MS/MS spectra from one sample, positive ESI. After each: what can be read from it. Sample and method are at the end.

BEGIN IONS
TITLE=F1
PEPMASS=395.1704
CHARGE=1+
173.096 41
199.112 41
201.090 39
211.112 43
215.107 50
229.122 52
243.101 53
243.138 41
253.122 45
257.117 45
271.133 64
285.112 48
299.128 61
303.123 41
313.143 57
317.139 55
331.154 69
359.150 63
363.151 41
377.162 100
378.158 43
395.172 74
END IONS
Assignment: C20H27O8+; most likely C20H26O8 as [M+H]+. No structure assigned. Class: Prenol lipids. Retention 316 s.
Assigned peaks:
- m/z 173.096 C12H13O+
- m/z 199.112 C14H15O+
- m/z 201.090 C13H13O2+
- m/z 211.112 C15H15O+
- m/z 215.107 C14H15O2+
- m/z 229.122 C15H17O2+
- m/z 243.101 C15H15O3+
- m/z 243.138 C16H19O2+
- m/z 253.122 C17H17O2+
- m/z 257.117 C16H17O3+
- m/z 271.133 C17H19O3+
- m/z 285.112 C17H17O4+
- m/z 299.128 C18H19O4+ (C2H8O4 lost)
- m/z 303.123 C17H19O5+ (C3H8O3 lost)
- m/z 313.143 C19H21O4+ (CH6O4 lost)
- m/z 317.139 C18H21O5+ (C2H6O3 lost)
- m/z 331.154 C19H23O5+ (CH2O2 + H2O lost)
- m/z 359.150 C20H23O6+ (2 H2O lost)
- m/z 395.172 C20H27O8+ precursor

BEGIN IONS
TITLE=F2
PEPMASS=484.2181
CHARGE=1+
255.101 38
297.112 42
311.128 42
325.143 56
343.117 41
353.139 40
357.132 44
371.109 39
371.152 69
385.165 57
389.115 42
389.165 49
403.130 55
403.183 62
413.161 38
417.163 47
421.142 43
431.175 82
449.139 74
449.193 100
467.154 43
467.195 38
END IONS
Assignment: Composition C23H34NO10+; not identified further. Retention 317 s.

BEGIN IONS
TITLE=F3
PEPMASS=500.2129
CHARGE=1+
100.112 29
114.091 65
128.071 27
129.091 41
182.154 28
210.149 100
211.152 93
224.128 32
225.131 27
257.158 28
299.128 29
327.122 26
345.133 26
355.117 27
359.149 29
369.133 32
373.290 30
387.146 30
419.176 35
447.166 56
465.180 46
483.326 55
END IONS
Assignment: Tentative composition C23H34NO11+. A better scan would help confirm this. Retention 317 s.
Assigned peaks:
- m/z 129.091 C7H13O2+
- m/z 182.154 C11H20NO+
- m/z 210.149 C12H20NO2+
- m/z 224.128 C12H18NO3+
- m/z 355.117 C20H19O6+
- m/z 359.149 C20H23O6+
- m/z 369.133 C21H21O6+
- m/z 447.166 C23H27O9+ (2 H2O + NH3 lost)

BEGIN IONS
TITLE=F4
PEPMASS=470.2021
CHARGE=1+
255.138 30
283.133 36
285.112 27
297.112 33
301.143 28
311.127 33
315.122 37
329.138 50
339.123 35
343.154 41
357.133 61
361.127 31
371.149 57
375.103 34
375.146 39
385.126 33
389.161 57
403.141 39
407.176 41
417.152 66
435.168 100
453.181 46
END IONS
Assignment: Composition C22H32NO10+; not identified further. Retention 318 s.
Assigned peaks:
- m/z 255.138 C17H19O2+
- m/z 301.143 C18H21O4+
- m/z 311.127 C19H19O4+
- m/z 329.138 C19H21O5+
- m/z 339.123 C20H19O5+
- m/z 343.154 C20H23O5+
- m/z 357.133 C20H21O6+
- m/z 361.127 C19H21O7+
- m/z 371.149 C21H23O6+ (CH9NO4 lost)
- m/z 389.161 C21H25O7+ (CH7NO3 lost)
- m/z 403.141 C21H23O8+ (CH9NO2 lost)

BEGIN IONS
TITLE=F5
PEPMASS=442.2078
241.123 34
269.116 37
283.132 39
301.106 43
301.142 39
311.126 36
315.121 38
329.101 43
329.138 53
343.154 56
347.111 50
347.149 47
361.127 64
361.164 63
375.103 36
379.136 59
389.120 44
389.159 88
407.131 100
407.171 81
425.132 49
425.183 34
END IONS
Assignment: C21H32NO9+; most likely C21H28O9 as [M+NH4]+. No structure assigned. Retention 319 s.
Assigned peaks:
- m/z 241.123 C16H17O2+
- m/z 283.132 C18H19O3+
- m/z 301.142 C18H21O4+
- m/z 311.126 C19H19O4+
- m/z 329.101 C18H17O6+
- m/z 329.138 C19H21O5+
- m/z 343.154 C20H23O5+ (CH9NO4 lost)
- m/z 347.111 C18H19O7+ (C3H13NO2 lost)
- m/z 347.149 C19H23O6+ (C2H9NO3 lost)
- m/z 361.127 C19H21O7+ (C2H11NO2 lost)
- m/z 361.164 C20H25O6+ (CH7NO3 lost)
- m/z 389.159 C21H25O7+ (2 H2O + NH3 lost)
- m/z 407.171 C21H27O8+ (H2O + NH3 lost)

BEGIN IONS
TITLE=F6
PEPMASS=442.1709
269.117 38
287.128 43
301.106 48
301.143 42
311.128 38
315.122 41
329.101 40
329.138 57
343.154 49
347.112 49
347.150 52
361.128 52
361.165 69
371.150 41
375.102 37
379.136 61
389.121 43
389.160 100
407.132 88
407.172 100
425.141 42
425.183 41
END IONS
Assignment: C20H28NO10+; most likely C20H24O10 as [M+NH4]+. No structure assigned. Retention 319 s.
Assigned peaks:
- m/z 269.117 C17H17O3+
- m/z 287.128 C17H19O4+
- m/z 301.106 C17H17O5+
- m/z 301.143 C18H21O4+
- m/z 311.128 C19H19O4+
- m/z 315.122 C18H19O5+
- m/z 329.101 C18H17O6+
- m/z 329.138 C19H21O5+
- m/z 347.112 C18H19O7+ (C2H9NO3 lost)
- m/z 347.150 C19H23O6+ (CH5NO4 lost)
- m/z 361.128 C19H21O7+ (CH7NO3 lost)
- m/z 407.132 C20H23O9+ (H2O + NH3 lost)

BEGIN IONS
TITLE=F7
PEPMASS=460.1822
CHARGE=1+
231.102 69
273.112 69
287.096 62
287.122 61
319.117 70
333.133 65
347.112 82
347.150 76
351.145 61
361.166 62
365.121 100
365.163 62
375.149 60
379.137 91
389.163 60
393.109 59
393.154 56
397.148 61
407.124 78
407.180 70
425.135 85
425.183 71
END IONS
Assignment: Composition C20H30NO11+; not identified further. Retention 321 s.
Assigned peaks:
- m/z 231.102 C14H15O3+
- m/z 319.117 C17H19O6+
- m/z 333.133 C18H21O6+
- m/z 347.112 C18H19O7+
- m/z 347.150 C19H23O6+
- m/z 351.145 C18H23O7+
- m/z 397.148 C19H25O9+ (CH5NO2 lost)
- m/z 407.180 C17H29NO10+•

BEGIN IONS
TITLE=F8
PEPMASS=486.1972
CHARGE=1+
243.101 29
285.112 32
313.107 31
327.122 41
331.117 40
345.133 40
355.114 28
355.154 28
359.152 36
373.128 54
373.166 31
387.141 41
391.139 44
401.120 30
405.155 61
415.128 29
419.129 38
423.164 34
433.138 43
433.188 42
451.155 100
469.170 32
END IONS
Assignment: Composition C22H32NO11+; not identified further. A better scan would help confirm this. Retention 323 s.
Assigned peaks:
- m/z 243.101 C15H15O3+
- m/z 327.122 C19H19O5+
- m/z 345.133 C19H21O6+
- m/z 355.154 C21H23O5+
- m/z 373.128 C20H21O7+
- m/z 391.139 C20H23O8+ (C2H9NO3 lost)
- m/z 405.155 C21H25O8+ (CH7NO3 lost)
- m/z 423.164 C21H27O9+ (CH5NO2 lost)
- m/z 469.170 C22H29O11+ (NH3 lost)

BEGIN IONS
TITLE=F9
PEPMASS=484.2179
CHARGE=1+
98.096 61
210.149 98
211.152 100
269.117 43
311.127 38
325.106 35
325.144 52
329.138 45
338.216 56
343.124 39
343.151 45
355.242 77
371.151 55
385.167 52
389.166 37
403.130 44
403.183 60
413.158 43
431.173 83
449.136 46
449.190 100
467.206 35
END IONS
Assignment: Composition C23H34NO10+; not identified further. Retention 324 s.

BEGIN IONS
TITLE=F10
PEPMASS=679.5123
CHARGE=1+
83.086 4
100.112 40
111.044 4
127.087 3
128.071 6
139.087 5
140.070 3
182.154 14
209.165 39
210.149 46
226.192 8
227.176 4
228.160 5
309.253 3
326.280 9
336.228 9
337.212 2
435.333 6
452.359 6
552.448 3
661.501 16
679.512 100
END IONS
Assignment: Tentatively O=C1CCCCC(=O)NCCCCCCNC(=O)CCCCC(=O)NCCCCCCNC(=O)CCCCC(=O)NCCCCCCN1 or a related isomer (C36H66N6O6, [M+H]+). Class: Lactams. Retention 325 s.
Chance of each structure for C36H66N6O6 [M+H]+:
- O=C1CCCCC(=O)NCCCCCCNC(=O)CCCCC(=O)NCCCCCCNC(=O)CCCCC(=O)NCCCCCCN1, p=35%
- other, p=65%
Assigned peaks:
- m/z 83.086 C6H11+
- m/z 100.112 C6H14N+
- m/z 111.044 C6H7O2+
- m/z 127.087 C6H11N2O+
- m/z 128.071 C6H10NO2+
- m/z 139.087 C7H11N2O+
- m/z 140.070 C7H10NO2+
- m/z 182.154 C11H20NO+
- m/z 209.165 C12H21N2O+
- m/z 210.149 C12H20NO2+
- m/z 226.192 C12H24N3O+
- m/z 227.176 C12H23N2O2+
- m/z 228.160 C12H22NO3+
- m/z 309.253 C18H33N2O2+
- m/z 326.280 C18H36N3O2+
- m/z 336.228 C18H30N3O3+
- m/z 435.333 C24H43N4O3+
- m/z 452.359 C24H46N5O3+
- m/z 552.448 C30H58N5O4+
- m/z 661.501 C36H65N6O5+ (H2O lost)
- m/z 679.512 C36H67N6O6+ precursor

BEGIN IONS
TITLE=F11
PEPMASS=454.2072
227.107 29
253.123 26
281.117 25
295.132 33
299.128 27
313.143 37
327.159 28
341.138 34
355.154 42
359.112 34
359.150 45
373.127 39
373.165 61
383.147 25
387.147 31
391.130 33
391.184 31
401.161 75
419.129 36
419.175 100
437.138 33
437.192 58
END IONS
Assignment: Composition C22H32NO9+; not identified further. Class: Prenol lipids. Retention 325 s.
Assigned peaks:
- m/z 227.107 C15H15O2+
- m/z 295.132 C19H19O3+
- m/z 313.143 C19H21O4+
- m/z 327.159 C20H23O4+
- m/z 341.138 C20H21O5+
- m/z 355.154 C21H23O5+ (CH9NO4 lost)
- m/z 359.112 C19H19O7+ (C3H13NO2 lost)
- m/z 359.150 C20H23O6+ (C2H9NO3 lost)
- m/z 373.127 C20H21O7+ (C2H11NO2 lost)
- m/z 373.165 C21H25O6+ (CH7NO3 lost)
- m/z 391.184 C17H29NO9+•
- m/z 401.161 C22H25O7+ (2 H2O + NH3 lost)

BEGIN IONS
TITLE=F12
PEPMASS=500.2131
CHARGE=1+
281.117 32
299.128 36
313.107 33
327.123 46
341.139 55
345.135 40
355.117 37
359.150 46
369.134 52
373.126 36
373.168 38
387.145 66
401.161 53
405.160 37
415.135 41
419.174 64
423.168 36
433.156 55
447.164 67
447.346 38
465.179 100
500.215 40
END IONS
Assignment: C23H34NO11+; most likely C23H30O11 as [M+NH4]+. No structure assigned. Retention 325 s.

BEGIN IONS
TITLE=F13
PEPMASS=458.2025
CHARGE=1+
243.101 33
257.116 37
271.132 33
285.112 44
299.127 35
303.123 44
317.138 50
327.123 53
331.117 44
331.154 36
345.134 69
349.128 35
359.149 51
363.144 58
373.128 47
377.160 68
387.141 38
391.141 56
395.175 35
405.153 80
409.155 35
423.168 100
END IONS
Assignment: C21H32NO10+; most likely C21H28O10 as [M+NH4]+. No structure assigned. Retention 327 s.
Assigned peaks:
- m/z 243.101 C15H15O3+
- m/z 299.127 C18H19O4+
- m/z 317.138 C18H21O5+
- m/z 327.123 C19H19O5+
- m/z 331.117 C18H19O6+
- m/z 331.154 C19H23O5+
- m/z 345.134 C19H21O6+
- m/z 349.128 C18H21O7+
- m/z 359.149 C20H23O6+ (CH9NO4 lost)
- m/z 363.144 C19H23O7+ (C2H9NO3 lost)
- m/z 373.128 C20H21O7+ (CH11NO3 lost)
- m/z 377.160 C20H25O7+ (CH7NO3 lost)
- m/z 405.153 C21H25O8+ (2 H2O + NH3 lost)

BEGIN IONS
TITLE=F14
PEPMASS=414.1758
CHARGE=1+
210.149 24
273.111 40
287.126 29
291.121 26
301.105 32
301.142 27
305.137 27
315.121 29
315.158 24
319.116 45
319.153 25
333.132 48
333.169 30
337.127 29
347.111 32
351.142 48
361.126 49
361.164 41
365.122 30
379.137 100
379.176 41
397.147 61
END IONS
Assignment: Tentative composition C19H28NO9+. Another ion of the same compound would help confirm this. Retention 328 s.

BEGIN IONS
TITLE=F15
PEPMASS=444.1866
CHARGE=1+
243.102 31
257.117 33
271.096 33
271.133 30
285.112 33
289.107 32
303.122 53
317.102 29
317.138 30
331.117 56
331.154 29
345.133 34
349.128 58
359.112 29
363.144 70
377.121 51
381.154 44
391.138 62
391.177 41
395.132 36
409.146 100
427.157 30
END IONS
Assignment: C20H30NO10+; most likely C20H26O10 as [M+NH4]+. No structure assigned. Retention 329 s.
Assigned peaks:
- m/z 243.102 C15H15O3+
- m/z 271.133 C17H19O3+
- m/z 285.112 C17H17O4+
- m/z 303.122 C17H19O5+
- m/z 317.102 C17H17O6+
- m/z 317.138 C18H21O5+
- m/z 331.117 C18H19O6+
- m/z 331.154 C19H23O5+
- m/z 345.133 C19H21O6+ (CH9NO4 lost)
- m/z 349.128 C18H21O7+ (C2H9NO3 lost)
- m/z 359.112 C19H19O7+ (CH11NO3 lost)
- m/z 363.144 C19H23O7+ (CH7NO3 lost)
- m/z 381.154 C19H25O8+ (CH5NO2 lost)
- m/z 391.138 C20H23O8+ (2 H2O + NH3 lost)
- m/z 395.132 C19H23O9+ (CH7NO lost)

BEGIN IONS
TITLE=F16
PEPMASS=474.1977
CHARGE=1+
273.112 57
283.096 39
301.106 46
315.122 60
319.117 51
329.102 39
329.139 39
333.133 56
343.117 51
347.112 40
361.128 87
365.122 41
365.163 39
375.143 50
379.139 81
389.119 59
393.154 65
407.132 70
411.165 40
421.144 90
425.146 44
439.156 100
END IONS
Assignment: C21H32NO11+; most likely C21H28O11 as [M+NH4]+. No structure assigned. Retention 330 s.
Assigned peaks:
- m/z 315.122 C18H19O5+
- m/z 329.102 C18H17O6+
- m/z 329.139 C19H21O5+
- m/z 333.133 C18H21O6+
- m/z 343.117 C19H19O6+
- m/z 347.112 C18H19O7+
- m/z 361.128 C19H21O7+
- m/z 365.122 C18H21O8+
- m/z 375.143 C20H23O7+ (CH9NO4 lost)
- m/z 379.139 C19H23O8+ (C2H9NO3 lost)
- m/z 393.154 C20H25O8+ (CH7NO3 lost)
- m/z 407.132 C20H23O9+ (CH9NO2 lost)
- m/z 411.165 C20H27O9+ (CH5NO2 lost)
- m/z 425.146 C20H25O10+ (CH7NO lost)

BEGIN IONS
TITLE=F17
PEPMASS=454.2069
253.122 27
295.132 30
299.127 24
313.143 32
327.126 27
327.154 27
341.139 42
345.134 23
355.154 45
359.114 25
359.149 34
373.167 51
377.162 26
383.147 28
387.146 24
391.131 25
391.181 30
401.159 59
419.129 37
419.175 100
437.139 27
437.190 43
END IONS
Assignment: Composition C22H32NO9+; not identified further. A better scan would help confirm this. Retention 331 s.

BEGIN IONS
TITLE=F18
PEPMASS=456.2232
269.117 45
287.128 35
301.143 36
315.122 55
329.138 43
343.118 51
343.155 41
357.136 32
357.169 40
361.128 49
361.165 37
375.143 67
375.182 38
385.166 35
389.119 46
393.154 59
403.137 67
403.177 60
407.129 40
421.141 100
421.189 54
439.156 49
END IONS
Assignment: Tentative composition C22H34NO9+. Retention 335 s.

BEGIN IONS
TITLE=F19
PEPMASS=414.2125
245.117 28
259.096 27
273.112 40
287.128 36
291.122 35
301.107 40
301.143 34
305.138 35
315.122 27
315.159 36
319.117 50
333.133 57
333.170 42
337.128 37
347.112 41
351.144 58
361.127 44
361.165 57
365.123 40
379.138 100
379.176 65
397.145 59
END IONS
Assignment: C20H32NO8+; most likely C20H28O8 as [M+NH4]+. No structure assigned. Retention 336 s.
Assigned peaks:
- m/z 287.128 C17H19O4+
- m/z 301.107 C17H17O5+
- m/z 301.143 C18H21O4+
- m/z 305.138 C17H21O5+
- m/z 315.122 C18H19O5+ (C2H13NO3 lost)
- m/z 315.159 C19H23O4+ (CH9NO4 lost)
- m/z 319.117 C17H19O6+ (C3H13NO2 lost)
- m/z 333.133 C18H21O6+ (C2H11NO2 lost)
- m/z 333.170 C19H25O5+ (CH7NO3 lost)
- m/z 337.128 C17H21O7+ (C3H11NO lost)
- m/z 351.144 C18H23O7+ (C2H9NO lost)
- m/z 361.165 C20H25O6+ (2 H2O + NH3 lost)
- m/z 379.176 C20H27O7+ (H2O + NH3 lost)

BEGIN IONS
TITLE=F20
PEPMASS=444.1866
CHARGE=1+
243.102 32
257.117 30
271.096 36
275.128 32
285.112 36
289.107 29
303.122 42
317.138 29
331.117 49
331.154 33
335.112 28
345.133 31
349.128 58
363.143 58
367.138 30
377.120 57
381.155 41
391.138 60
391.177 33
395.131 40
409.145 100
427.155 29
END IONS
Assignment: C20H30NO10+; most likely C20H26O10 as [M+NH4]+. No structure assigned. Retention 337 s.
Assigned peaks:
- m/z 243.102 C15H15O3+
- m/z 275.128 C16H19O4+
- m/z 285.112 C17H17O4+
- m/z 303.122 C17H19O5+
- m/z 317.138 C18H21O5+
- m/z 331.117 C18H19O6+
- m/z 331.154 C19H23O5+
- m/z 335.112 C17H19O7+
- m/z 345.133 C19H21O6+ (CH9NO4 lost)
- m/z 349.128 C18H21O7+ (C2H9NO3 lost)
- m/z 363.143 C19H23O7+ (CH7NO3 lost)
- m/z 367.138 C18H23O8+ (C2H7NO2 lost)
- m/z 381.155 C19H25O8+ (CH5NO2 lost)
- m/z 391.138 C20H23O8+ (2 H2O + NH3 lost)

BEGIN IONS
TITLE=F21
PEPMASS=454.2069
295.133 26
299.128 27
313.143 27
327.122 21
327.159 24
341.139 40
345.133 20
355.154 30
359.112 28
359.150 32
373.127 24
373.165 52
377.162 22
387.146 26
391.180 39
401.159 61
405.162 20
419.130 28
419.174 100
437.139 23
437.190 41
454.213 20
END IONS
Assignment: C22H32NO9+; most likely C22H28O9 as [M+NH4]+. No structure assigned. Class: Prenol lipids. Retention 338 s.
Assigned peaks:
- m/z 295.133 C19H19O3+
- m/z 313.143 C19H21O4+
- m/z 327.122 C19H19O5+
- m/z 327.159 C20H23O4+
- m/z 341.139 C20H21O5+
- m/z 345.133 C19H21O6+
- m/z 355.154 C21H23O5+ (CH9NO4 lost)
- m/z 359.112 C19H19O7+ (C3H13NO2 lost)
- m/z 359.150 C20H23O6+ (C2H9NO3 lost)
- m/z 373.127 C20H21O7+ (C2H11NO2 lost)
- m/z 373.165 C21H25O6+ (CH7NO3 lost)
- m/z 387.146 C21H23O7+ (CH9NO2 lost)
- m/z 401.159 C22H25O7+ (2 H2O + NH3 lost)

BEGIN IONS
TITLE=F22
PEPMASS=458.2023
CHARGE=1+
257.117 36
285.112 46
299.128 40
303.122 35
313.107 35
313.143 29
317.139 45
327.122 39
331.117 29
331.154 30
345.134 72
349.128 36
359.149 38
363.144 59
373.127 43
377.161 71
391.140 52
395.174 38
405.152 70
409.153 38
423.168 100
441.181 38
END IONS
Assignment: C21H32NO10+; most likely C21H28O10 as [M+NH4]+. No structure assigned. Retention 339 s.
Assigned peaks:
- m/z 299.128 C18H19O4+
- m/z 313.107 C18H17O5+
- m/z 313.143 C19H21O4+
- m/z 317.139 C18H21O5+
- m/z 327.122 C19H19O5+
- m/z 331.117 C18H19O6+
- m/z 331.154 C19H23O5+
- m/z 345.134 C19H21O6+
- m/z 349.128 C18H21O7+
- m/z 359.149 C20H23O6+ (CH9NO4 lost)
- m/z 363.144 C19H23O7+ (C2H9NO3 lost)
- m/z 373.127 C20H21O7+ (CH11NO3 lost)
- m/z 377.161 C20H25O7+ (CH7NO3 lost)
- m/z 391.140 C20H23O8+ (CH9NO2 lost)

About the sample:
Source given for the study: environmental samples
Acquired on: Q Exactive
Sample: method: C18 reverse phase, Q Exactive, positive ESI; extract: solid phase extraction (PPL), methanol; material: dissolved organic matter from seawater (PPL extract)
Dataset: Lab ETNP 2017 and 2018
Tags: DOM, marine metabolomes
Repository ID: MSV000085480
